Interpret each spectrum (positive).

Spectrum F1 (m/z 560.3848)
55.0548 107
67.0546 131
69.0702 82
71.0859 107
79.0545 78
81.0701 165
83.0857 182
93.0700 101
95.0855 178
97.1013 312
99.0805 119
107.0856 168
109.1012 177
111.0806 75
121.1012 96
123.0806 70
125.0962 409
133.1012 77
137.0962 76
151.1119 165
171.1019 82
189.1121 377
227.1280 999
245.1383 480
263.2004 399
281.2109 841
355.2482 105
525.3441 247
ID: Small ions: 171.1019 C9H15O3+, 151.1119 C10H15O+, 137.0962 C9H13O+, 133.1012 C10H13+, 125.0962 C8H13O+, 123.0806 C8H11O+, 111.0806 C7H11O+, 109.1012 C8H13+, 107.0856 C8H11+, 99.0805 C6H11O+, 97.1013 C7H13+, 95.0855 C7H11+, 93.0700 C7H9+, 83.0857 C6H11+, 81.0701 C6H9+, 79.0545 C6H7+, 71.0859 C5H11+, 69.0702 C5H9+, 67.0546 C5H7+, 55.0548 C4H7+. No formula scored well. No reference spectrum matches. tR 5.1 min.

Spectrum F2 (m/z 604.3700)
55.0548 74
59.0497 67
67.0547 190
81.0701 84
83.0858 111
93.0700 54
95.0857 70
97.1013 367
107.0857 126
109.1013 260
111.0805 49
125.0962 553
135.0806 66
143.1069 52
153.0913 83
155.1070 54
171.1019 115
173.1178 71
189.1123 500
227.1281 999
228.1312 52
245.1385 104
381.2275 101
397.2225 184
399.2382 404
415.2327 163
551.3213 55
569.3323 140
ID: Ion formula probably C30H54NO11+. tR 5.0 min.
Fragment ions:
55.0548 C4H7+
59.0497 C3H7O+
67.0547 C5H7+
81.0701 C6H9+
83.0858 C6H11+
93.0700 C7H9+
95.0857 C7H11+
97.1013 C7H13+
107.0857 C8H11+
109.1013 C8H13+
111.0805 C7H11O+
125.0962 C8H13O+
135.0806 C9H11O+
143.1069 C8H15O2+
153.0913 C9H13O2+
155.1070 C9H15O2+
171.1019 C9H15O3+
173.1178 C9H17O3+
189.1123 C9H17O4+
227.1281 C12H19O4+
245.1385 C12H21O5+
381.2275 C21H33O6+
397.2225 C21H33O7+
399.2382 C21H35O7+
415.2327 C21H35O8+
551.3213 C30H47O9+ (2 H2O + NH3 lost)
569.3323 C30H49O10+ (H2O + NH3 lost)

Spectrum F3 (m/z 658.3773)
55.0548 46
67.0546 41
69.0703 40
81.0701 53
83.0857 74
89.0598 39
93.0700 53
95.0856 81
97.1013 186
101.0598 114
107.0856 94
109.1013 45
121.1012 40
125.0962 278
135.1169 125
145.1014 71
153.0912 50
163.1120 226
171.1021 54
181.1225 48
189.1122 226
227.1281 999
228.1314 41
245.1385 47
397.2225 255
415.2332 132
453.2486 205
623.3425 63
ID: Small ions: 171.1021 C9H15O3+, 163.1120 C11H15O+, 145.1014 C11H13+, 135.1169 C10H15+, 125.0962 C8H13O+, 107.0856 C8H11+, 101.0598 C5H9O2+, 97.1013 C7H13+, 95.0856 C7H11+, 93.0700 C7H9+, 83.0857 C6H11+, 81.0701 C6H9+. Candidate ion formulas, none certain: C33H56NO12+ 0.15. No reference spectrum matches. tR 5.0 min.

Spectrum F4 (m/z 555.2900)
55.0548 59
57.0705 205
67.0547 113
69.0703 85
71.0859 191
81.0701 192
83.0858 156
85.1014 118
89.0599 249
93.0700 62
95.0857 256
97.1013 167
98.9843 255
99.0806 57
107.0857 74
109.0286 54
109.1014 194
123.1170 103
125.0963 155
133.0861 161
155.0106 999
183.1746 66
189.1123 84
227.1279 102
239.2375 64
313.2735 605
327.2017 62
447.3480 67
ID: Likely the lipid LPI 16:0 (C25H49O12P, [M+H-H2O]+). tR 5.0 min.
Fragment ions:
55.0548 C4H7+
57.0705 C4H9+
67.0547 C5H7+
69.0703 C5H9+
71.0859 C5H11+
81.0701 C6H9+
83.0858 C6H11+
85.1014 C6H13+
89.0599 C4H9O2+
93.0700 C7H9+
95.0857 C7H11+
97.1013 C7H13+
98.9843 H4O4P+
99.0806 C6H11O+
107.0857 C8H11+
109.0286 C6H5O2+
109.1014 C8H13+
123.1170 C9H15+
125.0963 C8H13O+
133.0861 C6H13O3+
155.0106 C3H8O5P+
183.1746 C12H23O+
189.1123 C9H17O4+
227.1279 C12H19O4+
239.2375 C16H31O+
313.2735 C19H37O3+
327.2017 C14H31O8+

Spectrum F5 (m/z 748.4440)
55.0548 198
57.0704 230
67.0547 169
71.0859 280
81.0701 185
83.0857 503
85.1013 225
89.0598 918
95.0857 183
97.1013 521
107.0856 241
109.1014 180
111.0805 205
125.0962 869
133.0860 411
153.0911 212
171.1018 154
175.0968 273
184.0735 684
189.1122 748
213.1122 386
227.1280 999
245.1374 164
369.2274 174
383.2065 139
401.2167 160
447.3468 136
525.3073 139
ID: Small ions: 171.1018 C9H15O3+, 133.0860 C6H13O3+, 125.0962 C8H13O+, 111.0805 C7H11O+, 109.1014 C8H13+, 107.0856 C8H11+, 97.1013 C7H13+, 95.0857 C7H11+, 89.0598 C4H9O2+, 85.1013 C6H13+, 83.0857 C6H11+, 81.0701 C6H9+, 71.0859 C5H11+, 67.0547 C5H7+, 57.0704 C4H9+, 55.0548 C4H7+. Commonly read as 133.0860 (polyethylene glycol unit), 89.0598 (polyethylene glycol unit), though other structures fit. Candidate ion formulas, none certain: C44H62NO9+ 0.12. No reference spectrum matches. tR 5.1 min.

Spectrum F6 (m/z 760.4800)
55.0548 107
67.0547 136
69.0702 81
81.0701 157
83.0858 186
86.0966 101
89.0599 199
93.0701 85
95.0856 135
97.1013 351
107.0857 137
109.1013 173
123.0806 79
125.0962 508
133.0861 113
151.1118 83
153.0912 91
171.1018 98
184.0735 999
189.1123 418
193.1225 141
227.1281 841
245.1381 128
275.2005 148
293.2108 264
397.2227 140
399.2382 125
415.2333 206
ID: Small ions: 171.1018 C9H15O3+, 151.1118 C10H15O+, 133.0861 C6H13O3+, 125.0962 C8H13O+, 123.0806 C8H11O+, 109.1013 C8H13+, 107.0857 C8H11+, 97.1013 C7H13+, 95.0856 C7H11+, 93.0701 C7H9+, 89.0599 C4H9O2+, 86.0966 C5H12N+, 83.0858 C6H11+, 81.0701 C6H9+, 69.0702 C5H9+, 67.0547 C5H7+, 55.0548 C4H7+. Commonly read as 89.0599 (polyethylene glycol unit), though other structures fit. No formula scored well. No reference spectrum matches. tR 5.1 min.

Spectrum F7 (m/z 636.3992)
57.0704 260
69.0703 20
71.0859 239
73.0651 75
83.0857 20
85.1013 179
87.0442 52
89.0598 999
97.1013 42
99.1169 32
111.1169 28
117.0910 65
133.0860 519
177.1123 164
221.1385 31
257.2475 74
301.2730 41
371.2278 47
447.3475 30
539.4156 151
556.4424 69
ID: Likely formula C28H58O12S ([M+NH4]+, ion C28H62NO12S+). Likely class: Organic sulfuric acids and derivatives. tR 5.2 min.
Chance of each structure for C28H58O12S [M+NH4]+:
CCCCCCCCCCCCOCCOCCOCCOCCOCCOCCOCCOCCOS(=O)(=O)O 50%
something else 50%
Fragment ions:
57.0704 C4H9+
71.0859 C5H11+
73.0651 C4H9O+
85.1013 C6H13+
87.0442 C4H7O2+
89.0598 C4H9O2+
97.1013 C7H13+
117.0910 C6H13O2+
133.0860 C6H13O3+
177.1123 C8H17O4+
257.2475 C16H33O2+
301.2730 C18H37O3+
371.2278 C16H35O9+
539.4156 C28H59O9+ (H3NO3S lost)

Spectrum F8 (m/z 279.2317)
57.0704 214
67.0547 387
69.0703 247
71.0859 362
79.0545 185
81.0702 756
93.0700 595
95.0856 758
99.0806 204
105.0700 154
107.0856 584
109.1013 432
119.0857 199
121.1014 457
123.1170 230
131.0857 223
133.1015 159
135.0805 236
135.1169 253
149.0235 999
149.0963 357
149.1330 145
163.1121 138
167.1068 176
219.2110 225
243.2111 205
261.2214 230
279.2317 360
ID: The ion is C18H31O2+. tR 5.1 min.
Fragment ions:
57.0704 C4H9+
67.0547 C5H7+
69.0703 C5H9+
71.0859 C5H11+
79.0545 C6H7+
81.0702 C6H9+
93.0700 C7H9+
95.0856 C7H11+
99.0806 C6H11O+
105.0700 C8H9+
107.0856 C8H11+
109.1013 C8H13+
119.0857 C9H11+
123.1170 C9H15+
131.0857 C10H11+
133.1015 C10H13+
135.0805 C9H11O+
135.1169 C10H15+
149.0963 C10H13O+
149.1330 C11H17+
163.1121 C11H15O+
167.1068 C10H15O2+
219.2110 C16H27+ (C2H4O2 lost)
243.2111 C18H27+ (2 H2O lost)
261.2214 C18H29O+ (H2O lost)
279.2317 precursor

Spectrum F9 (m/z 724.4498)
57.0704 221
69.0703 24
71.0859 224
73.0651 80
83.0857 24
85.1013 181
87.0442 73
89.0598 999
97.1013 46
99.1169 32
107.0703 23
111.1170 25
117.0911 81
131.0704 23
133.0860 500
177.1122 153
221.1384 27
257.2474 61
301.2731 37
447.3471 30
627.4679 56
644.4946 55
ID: Likely formula C32H66O14S ([M+NH4]+, ion C32H70NO14S+). tR 5.2 min.
Chance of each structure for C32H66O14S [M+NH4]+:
CCCCCCCCCCCCOCCOCCOCCOCCOCCOCCOCCOCCOCCOCCOS(=O)(=O)O 43%
something else 57%
Fragment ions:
57.0704 C4H9+
71.0859 C5H11+
73.0651 C4H9O+
85.1013 C6H13+
87.0442 C4H7O2+
89.0598 C4H9O2+
97.1013 C7H13+
117.0911 C6H13O2+
133.0860 C6H13O3+
177.1122 C8H17O4+
257.2474 C16H33O2+
627.4679 C32H67O11+ (H3NO3S lost)

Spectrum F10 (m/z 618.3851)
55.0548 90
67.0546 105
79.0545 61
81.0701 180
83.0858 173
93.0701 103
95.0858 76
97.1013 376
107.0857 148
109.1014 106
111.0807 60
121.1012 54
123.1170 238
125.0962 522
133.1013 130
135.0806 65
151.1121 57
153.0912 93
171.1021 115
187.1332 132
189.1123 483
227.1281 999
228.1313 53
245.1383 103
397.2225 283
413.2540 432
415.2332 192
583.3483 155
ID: Ion formula probably C31H56NO11+. tR 5.1 min.
Fragment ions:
55.0548 C4H7+
67.0546 C5H7+
79.0545 C6H7+
81.0701 C6H9+
83.0858 C6H11+
93.0701 C7H9+
95.0858 C7H11+
97.1013 C7H13+
107.0857 C8H11+
109.1014 C8H13+
111.0807 C7H11O+
123.1170 C9H15+
125.0962 C8H13O+
133.1013 C10H13+
135.0806 C9H11O+
151.1121 C10H15O+
153.0912 C9H13O2+
171.1021 C9H15O3+
187.1332 C10H19O3+
189.1123 C9H17O4+
227.1281 C12H19O4+
245.1383 C12H21O5+
397.2225 C21H33O7+
413.2540 C22H37O7+
415.2332 C21H35O8+
583.3483 C31H51O10+ (H2O + NH3 lost)

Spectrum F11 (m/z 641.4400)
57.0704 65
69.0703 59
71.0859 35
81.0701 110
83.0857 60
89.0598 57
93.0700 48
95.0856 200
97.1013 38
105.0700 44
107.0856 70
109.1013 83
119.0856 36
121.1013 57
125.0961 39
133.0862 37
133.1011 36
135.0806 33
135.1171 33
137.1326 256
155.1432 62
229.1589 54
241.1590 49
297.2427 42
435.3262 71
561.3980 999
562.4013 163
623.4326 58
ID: Small ions: 155.1432 C10H19O+, 137.1326 C10H17+, 109.1013 C8H13+, 107.0856 C8H11+, 95.0856 C7H11+, 89.0598 C4H9O2+, 83.0857 C6H11+, 81.0701 C6H9+, 69.0703 C5H9+, 57.0704 C4H9+. No formula scored well. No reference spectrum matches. tR 5.2 min.

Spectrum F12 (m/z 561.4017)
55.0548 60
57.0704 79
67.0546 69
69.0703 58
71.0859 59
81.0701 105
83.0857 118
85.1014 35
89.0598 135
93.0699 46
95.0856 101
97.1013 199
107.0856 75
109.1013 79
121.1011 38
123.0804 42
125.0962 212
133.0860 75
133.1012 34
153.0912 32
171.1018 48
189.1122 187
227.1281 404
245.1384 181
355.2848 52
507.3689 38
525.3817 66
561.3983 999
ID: Ion formula probably C30H57O9+. This ion alone may not settle the call. tR 5.2 min.
Fragment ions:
55.0548 C4H7+
57.0704 C4H9+
67.0546 C5H7+
69.0703 C5H9+
71.0859 C5H11+
81.0701 C6H9+
83.0857 C6H11+
85.1014 C6H13+
89.0598 C4H9O2+
93.0699 C7H9+
95.0856 C7H11+
97.1013 C7H13+
107.0856 C8H11+
109.1013 C8H13+
123.0804 C8H11O+
125.0962 C8H13O+
133.0860 C6H13O3+
133.1012 C10H13+
153.0912 C9H13O2+
171.1018 C9H15O3+
189.1122 C9H17O4+
227.1281 C12H19O4+
245.1384 C12H21O5+
355.2848 C21H39O4+
507.3689 C30H51O6+ (3 H2O lost)
561.3983 precursor

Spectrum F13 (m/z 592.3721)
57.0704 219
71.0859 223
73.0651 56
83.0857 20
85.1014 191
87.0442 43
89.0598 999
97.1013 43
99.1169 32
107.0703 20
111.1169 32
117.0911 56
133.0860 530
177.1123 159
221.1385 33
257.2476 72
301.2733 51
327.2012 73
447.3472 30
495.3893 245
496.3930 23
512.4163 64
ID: Tentatively CCCCCCCCCCCCOCCOCCOCCOCCOCCOCCOCCOS(=O)(=O)O or a related isomer (C26H54O11S, [M+NH4]+). Likely class: Organic sulfuric acids and derivatives. tR 5.2 min.
Chance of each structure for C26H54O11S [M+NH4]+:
CCCCCCCCCCCCOCCOCCOCCOCCOCCOCCOCCOS(=O)(=O)O 56%
something else 44%
Fragment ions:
57.0704 C4H9+
71.0859 C5H11+
73.0651 C4H9O+
85.1014 C6H13+
87.0442 C4H7O2+
89.0598 C4H9O2+
97.1013 C7H13+
117.0911 C6H13O2+
133.0860 C6H13O3+
177.1123 C8H17O4+
257.2476 C16H33O2+
301.2733 C18H37O3+
327.2012 C14H31O8+
495.3893 C26H55O8+ (H3NO3S lost)

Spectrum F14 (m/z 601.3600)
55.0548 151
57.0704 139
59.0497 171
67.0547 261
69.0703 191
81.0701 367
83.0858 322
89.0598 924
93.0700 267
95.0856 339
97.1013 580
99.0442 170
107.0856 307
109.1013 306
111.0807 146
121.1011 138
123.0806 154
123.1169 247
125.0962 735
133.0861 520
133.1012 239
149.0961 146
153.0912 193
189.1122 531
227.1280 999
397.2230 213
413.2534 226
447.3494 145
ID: Ion formula probably C31H53O11+. This ion alone may not settle the call. tR 5.1 min.
Fragment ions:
55.0548 C4H7+
57.0704 C4H9+
59.0497 C3H7O+
67.0547 C5H7+
69.0703 C5H9+
81.0701 C6H9+
83.0858 C6H11+
89.0598 C4H9O2+
93.0700 C7H9+
95.0856 C7H11+
97.1013 C7H13+
99.0442 C5H7O2+
107.0856 C8H11+
109.1013 C8H13+
111.0807 C7H11O+
123.0806 C8H11O+
123.1169 C9H15+
125.0962 C8H13O+
133.0861 C6H13O3+
133.1012 C10H13+
149.0961 C10H13O+
153.0912 C9H13O2+
189.1122 C9H17O4+
227.1280 C12H19O4+
397.2230 C21H33O7+
413.2534 C22H37O7+

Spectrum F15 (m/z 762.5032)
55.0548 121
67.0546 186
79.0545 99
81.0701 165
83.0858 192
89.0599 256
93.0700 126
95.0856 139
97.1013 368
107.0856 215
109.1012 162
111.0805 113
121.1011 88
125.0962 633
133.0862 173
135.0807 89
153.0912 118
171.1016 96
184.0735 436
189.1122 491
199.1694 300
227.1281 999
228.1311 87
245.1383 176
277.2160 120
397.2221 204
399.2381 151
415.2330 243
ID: Small ions: 171.1016 C9H15O3+, 135.0807 C9H11O+, 133.0862 C6H13O3+, 125.0962 C8H13O+, 111.0805 C7H11O+, 109.1012 C8H13+, 107.0856 C8H11+, 97.1013 C7H13+, 95.0856 C7H11+, 93.0700 C7H9+, 89.0599 C4H9O2+, 83.0858 C6H11+, 81.0701 C6H9+, 79.0545 C6H7+, 67.0546 C5H7+, 55.0548 C4H7+. Commonly read as 133.0862 (polyethylene glycol unit), 89.0599 (polyethylene glycol unit), though other structures fit. No formula scored well. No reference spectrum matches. tR 5.0 min.

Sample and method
Organism: Homo sapiens
Mass spectrometer: Q Exactive
Study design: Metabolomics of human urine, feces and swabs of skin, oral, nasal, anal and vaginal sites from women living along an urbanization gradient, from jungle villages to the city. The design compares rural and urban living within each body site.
Sample: material: oral cavity; method: C18 positive ESI, Q Exactive; extract: ethanol-water (9:1); clinical group: healthy
Title: Amerindians UrbanizationGradient
